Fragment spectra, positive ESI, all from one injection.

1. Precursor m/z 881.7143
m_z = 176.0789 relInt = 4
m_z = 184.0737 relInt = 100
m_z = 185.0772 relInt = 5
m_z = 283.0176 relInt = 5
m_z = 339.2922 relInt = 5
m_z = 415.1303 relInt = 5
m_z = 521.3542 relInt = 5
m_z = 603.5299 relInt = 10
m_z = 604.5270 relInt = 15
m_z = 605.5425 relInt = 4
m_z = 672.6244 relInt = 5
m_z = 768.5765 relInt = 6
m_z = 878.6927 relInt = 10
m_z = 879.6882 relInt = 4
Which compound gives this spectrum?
Tentatively the lipid PC O-44:4 (C52H98NO7P, [M+H]+). What was isolated is the M+1 isotope of that ion. Eluted at 8.8 min.

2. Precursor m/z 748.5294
m_z = 120.9687 relInt = 7 ann = C2H2O4P+
m_z = 164.0100 relInt = 20 ann = C4H7NO4P+
m_z = 184.0736 relInt = 100
m_z = 185.0788 relInt = 10
m_z = 585.5249 relInt = 4 ann = C39H69O3+ (C4H6NO4P lost)
m_z = 604.5506 relInt = 5
m_z = 605.5476 relInt = 30 ann = C39H73O4+ (C4H2NO3P lost)
m_z = 606.5498 relInt = 12
m_z = 607.5599 relInt = 5
m_z = 705.4899 relInt = 5 ann = C41H70O7P+ (C2H5N lost)
m_z = 706.4888 relInt = 4
m_z = 707.4998 relInt = 8 ann = C41H72O7P+ (C2H3N lost)
m_z = 746.5087 relInt = 11
m_z = 746.5930 relInt = 6
Best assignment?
Ion formula probably C43H75NO7P+. A better scan would help confirm this. Eluted at 13.1 min.

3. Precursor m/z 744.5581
m_z = 83.0861 relInt = 5 ann = C6H11+
m_z = 159.0789 relInt = 5 ann = C11H11O+
m_z = 173.0889 relInt = 6
m_z = 184.0759 relInt = 100
m_z = 185.0762 relInt = 9
m_z = 187.1438 relInt = 6
m_z = 231.1266 relInt = 6
m_z = 603.5358 relInt = 32 ann = C39H71O4+ (C2H8NO4P lost)
m_z = 604.5396 relInt = 9
m_z = 605.5456 relInt = 61
m_z = 606.5430 relInt = 19 ann = C38H72NO4+ (C3H7O4P lost)
m_z = 606.6111 relInt = 6
m_z = 607.5540 relInt = 6
m_z = 698.7767 relInt = 5
What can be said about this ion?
Composition C41H79NO8P+; not identified further. A better scan would help confirm this. Eluted at 6.6 min.

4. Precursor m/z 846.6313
m_z = 95.0969 relInt = 7
m_z = 136.0840 relInt = 6
m_z = 184.0721 relInt = 100
m_z = 185.0776 relInt = 11
m_z = 208.1660 relInt = 6
m_z = 577.7488 relInt = 6
m_z = 642.5970 relInt = 7
m_z = 659.6294 relInt = 6
m_z = 661.6436 relInt = 6
m_z = 787.5694 relInt = 11
m_z = 788.5540 relInt = 10 ann = C46H79NO7P+ (C4H10 lost)
m_z = 789.5624 relInt = 12
m_z = 789.6034 relInt = 9
m_z = 846.6368 relInt = 5 ann = C50H89NO7P+ (precursor)
What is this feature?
Ion formula probably C50H89NO7P+. A better scan would help confirm this. Eluted at 8.2 min.

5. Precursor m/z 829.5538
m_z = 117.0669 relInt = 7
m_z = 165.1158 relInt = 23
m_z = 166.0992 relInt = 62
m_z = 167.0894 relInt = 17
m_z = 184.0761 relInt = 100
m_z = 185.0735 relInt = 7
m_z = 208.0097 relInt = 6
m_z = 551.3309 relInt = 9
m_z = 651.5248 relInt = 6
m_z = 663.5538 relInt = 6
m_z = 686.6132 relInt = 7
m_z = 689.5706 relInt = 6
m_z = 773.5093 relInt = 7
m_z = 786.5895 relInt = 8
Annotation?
Tentatively the lipid PC 40:8;O (C48H80NO9P, [M+H-H2O]+). What was isolated is the M+1 isotope of that ion. Eluted at 13.1 min.

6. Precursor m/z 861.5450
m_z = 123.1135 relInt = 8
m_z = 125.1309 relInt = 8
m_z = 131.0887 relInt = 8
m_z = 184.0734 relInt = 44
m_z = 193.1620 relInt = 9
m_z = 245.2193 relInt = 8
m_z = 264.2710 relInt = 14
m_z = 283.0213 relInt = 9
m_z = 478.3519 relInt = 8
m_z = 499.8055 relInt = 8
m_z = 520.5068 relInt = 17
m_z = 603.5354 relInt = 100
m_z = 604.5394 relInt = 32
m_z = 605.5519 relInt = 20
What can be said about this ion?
Low-mass fragments fit 125.1309 C9H17+. Eluted at 8.1 min.

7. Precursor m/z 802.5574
m_z = 137.0841 relInt = 14
m_z = 137.1050 relInt = 9
m_z = 138.0996 relInt = 17
m_z = 139.0836 relInt = 8
m_z = 142.1238 relInt = 12
m_z = 144.1142 relInt = 13
m_z = 164.0097 relInt = 14 ann = C4H7NO4P+
m_z = 184.0735 relInt = 100
m_z = 232.2066 relInt = 7 ann = C16H26N+
m_z = 661.5474 relInt = 8
m_z = 663.5605 relInt = 7
m_z = 782.5693 relInt = 8
m_z = 800.5555 relInt = 14
m_z = 800.6391 relInt = 8
Identity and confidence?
Ion formula probably C43H81NO10P+. Eluted at 13.0 min.

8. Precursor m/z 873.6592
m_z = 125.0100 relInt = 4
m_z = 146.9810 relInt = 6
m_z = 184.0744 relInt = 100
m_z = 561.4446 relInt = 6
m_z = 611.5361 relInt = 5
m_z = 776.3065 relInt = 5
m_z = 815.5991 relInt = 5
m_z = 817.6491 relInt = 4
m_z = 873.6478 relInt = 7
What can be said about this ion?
Ion formula probably C52H91NO7P+. What was isolated is the M+1 isotope of that ion. Eluted at 8.7 min.

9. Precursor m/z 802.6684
m_z = 133.1012 relInt = 5 ann = C10H13+
m_z = 184.0748 relInt = 100
m_z = 185.0773 relInt = 12
m_z = 201.1185 relInt = 6
m_z = 213.1621 relInt = 5 ann = C16H21+
m_z = 235.1067 relInt = 5 ann = C10H20O4P+
m_z = 361.2750 relInt = 15
m_z = 366.1325 relInt = 8
m_z = 385.2790 relInt = 7
m_z = 572.4346 relInt = 5
m_z = 605.5662 relInt = 7
m_z = 606.5634 relInt = 6
m_z = 799.4318 relInt = 6
m_z = 800.6460 relInt = 9
Best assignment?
Tentatively the lipid PC O-38:1 (C46H92NO7P, [M+H]+). Eluted at 7.2 min.

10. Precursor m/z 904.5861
m_z = 109.0259 relInt = 8
m_z = 149.1344 relInt = 9
m_z = 184.0728 relInt = 100
m_z = 303.1391 relInt = 8 ann = C21H19O2+
m_z = 341.3042 relInt = 18 ann = C21H41O3+
m_z = 553.3314 relInt = 8
m_z = 627.5267 relInt = 22
m_z = 628.5464 relInt = 18
m_z = 641.5828 relInt = 7
m_z = 742.5055 relInt = 9
m_z = 806.4310 relInt = 9
m_z = 842.6152 relInt = 9
m_z = 845.6466 relInt = 8
m_z = 872.4838 relInt = 9
What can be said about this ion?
Ion formula probably C47H87NO13P+. This ion alone may not settle the call. Eluted at 8.5 min.

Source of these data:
Species: Homo sapiens
MS platform: maXis
Preparation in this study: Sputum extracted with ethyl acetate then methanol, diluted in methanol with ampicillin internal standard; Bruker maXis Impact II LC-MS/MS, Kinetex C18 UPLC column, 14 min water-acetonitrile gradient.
Run details: method: Bruker maXis Impact II, C18 reversed-phase LC-MS/MS; clinical group: cystic fibrosis; extract: ethyl acetate and methanol; material: sputum
Title: Longitudinal CF Sputum Samples
Repository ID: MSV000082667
